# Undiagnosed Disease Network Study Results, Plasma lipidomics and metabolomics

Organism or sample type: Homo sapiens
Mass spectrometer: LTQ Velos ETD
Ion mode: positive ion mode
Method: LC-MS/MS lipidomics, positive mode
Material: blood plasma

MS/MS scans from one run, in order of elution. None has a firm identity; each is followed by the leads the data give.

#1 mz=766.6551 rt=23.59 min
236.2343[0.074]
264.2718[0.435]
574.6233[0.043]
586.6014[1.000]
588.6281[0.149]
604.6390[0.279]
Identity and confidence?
Ion formula C46H88NO7+; adduct and structure open. A better scan would help confirm this.

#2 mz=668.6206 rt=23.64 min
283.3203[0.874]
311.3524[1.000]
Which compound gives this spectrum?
Best ion formula, uncertain: C41H82NO5+. A better scan would help confirm this.

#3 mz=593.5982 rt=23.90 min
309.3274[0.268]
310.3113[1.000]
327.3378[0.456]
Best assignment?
Likely CCCCCCCCCCCCCCCCCC(=O)NCCNC(=O)CCCCCCCCCCCCCCCCC or a close isomer (C38H76N2O2, [M+H]+). Class: Fatty Acyls. (p = 0.75).
Peaks:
327.3378: C20H43N2O+
310.3113: C20H40NO+
309.3274: C20H41N2+
Candidates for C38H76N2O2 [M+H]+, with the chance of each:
CCCCCCCCCCCCCCCCCC(=O)NCCNC(=O)CCCCCCCCCCCCCCCCC, p=75%
something else, p=25%
